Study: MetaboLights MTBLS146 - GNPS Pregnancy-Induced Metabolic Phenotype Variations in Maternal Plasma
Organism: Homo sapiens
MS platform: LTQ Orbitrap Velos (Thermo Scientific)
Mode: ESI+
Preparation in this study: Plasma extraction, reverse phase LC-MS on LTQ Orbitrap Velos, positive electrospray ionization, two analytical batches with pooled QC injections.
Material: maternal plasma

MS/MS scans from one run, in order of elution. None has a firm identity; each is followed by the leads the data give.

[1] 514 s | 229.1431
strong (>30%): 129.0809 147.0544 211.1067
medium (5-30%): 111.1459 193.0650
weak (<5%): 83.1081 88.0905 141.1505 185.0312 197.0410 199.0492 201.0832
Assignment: Ion formula probably C12H21O4+. A better scan would help confirm this. Some main peaks are unassigned, so the spectrum may be mixed.

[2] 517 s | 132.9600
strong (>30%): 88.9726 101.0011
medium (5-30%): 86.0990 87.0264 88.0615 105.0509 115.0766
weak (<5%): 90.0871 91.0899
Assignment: Likely inorganic or metal-containing ion. A better scan would help confirm this. Confidence 0.78.

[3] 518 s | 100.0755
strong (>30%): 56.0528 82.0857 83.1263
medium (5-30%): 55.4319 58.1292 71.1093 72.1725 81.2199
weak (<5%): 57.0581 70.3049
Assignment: Ion formula probably C5H10NO+. Some main peaks are unassigned, so the spectrum may be mixed.

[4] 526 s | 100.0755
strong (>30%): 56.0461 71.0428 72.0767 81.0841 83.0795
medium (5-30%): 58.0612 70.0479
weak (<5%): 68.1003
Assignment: Ion formula probably C5H10NO+. Some main peaks are unassigned, so the spectrum may be mixed.

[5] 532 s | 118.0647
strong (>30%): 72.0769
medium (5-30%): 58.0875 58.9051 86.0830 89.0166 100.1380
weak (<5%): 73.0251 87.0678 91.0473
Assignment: Ion formula probably C8H8N+. A better scan would help confirm this. Some main peaks are unassigned, so the spectrum may be mixed.

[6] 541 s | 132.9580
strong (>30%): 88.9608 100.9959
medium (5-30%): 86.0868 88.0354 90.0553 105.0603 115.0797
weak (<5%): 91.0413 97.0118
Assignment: Likely inorganic or metal-containing ion. A better scan would help confirm this. Confidence 0.63.

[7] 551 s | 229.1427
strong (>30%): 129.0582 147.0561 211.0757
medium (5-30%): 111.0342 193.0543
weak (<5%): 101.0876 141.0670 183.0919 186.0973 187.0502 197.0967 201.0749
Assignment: The ion is C12H21O4+. A better scan would help confirm this. Some main peaks are unassigned, so the spectrum may be mixed.

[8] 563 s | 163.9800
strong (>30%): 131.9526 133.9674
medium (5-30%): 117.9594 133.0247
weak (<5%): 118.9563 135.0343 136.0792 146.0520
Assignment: Likely iron adduct ion: FeC6H6NO+. A better scan would help confirm this. Confidence 0.89.

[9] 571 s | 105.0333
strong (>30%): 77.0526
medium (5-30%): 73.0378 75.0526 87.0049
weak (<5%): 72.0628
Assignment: Ion formula probably C7H5O+. A better scan would help confirm this. Some main peaks are unassigned, so the spectrum may be mixed.

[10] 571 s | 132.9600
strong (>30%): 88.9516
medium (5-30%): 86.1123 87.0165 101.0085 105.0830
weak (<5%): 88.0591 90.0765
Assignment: Likely inorganic or metal-containing ion. A better scan would help confirm this. Confidence 0.78.

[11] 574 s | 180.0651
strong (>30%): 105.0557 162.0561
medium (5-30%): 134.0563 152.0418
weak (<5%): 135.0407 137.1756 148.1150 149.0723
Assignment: The ion is C9H10NO3+.

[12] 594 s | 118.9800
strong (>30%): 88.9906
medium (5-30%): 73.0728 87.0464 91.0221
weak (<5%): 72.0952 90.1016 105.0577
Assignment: Likely inorganic or metal-containing ion. A better scan would help confirm this. Confidence 0.78.

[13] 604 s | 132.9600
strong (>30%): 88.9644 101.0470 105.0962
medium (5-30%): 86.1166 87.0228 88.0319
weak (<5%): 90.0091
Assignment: Likely inorganic or metal-containing ion. A better scan would help confirm this. Confidence 0.78.

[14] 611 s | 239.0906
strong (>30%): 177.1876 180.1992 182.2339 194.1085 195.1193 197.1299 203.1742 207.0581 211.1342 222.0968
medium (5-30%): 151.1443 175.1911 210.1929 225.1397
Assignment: Ion formula probably C12H15O5+. A better scan would help confirm this. Some main peaks are unassigned, so the spectrum may be mixed.

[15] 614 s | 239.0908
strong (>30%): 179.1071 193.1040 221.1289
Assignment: Ion formula probably C12H15O5+. A better scan would help confirm this. Some main peaks are unassigned, so the spectrum may be mixed.
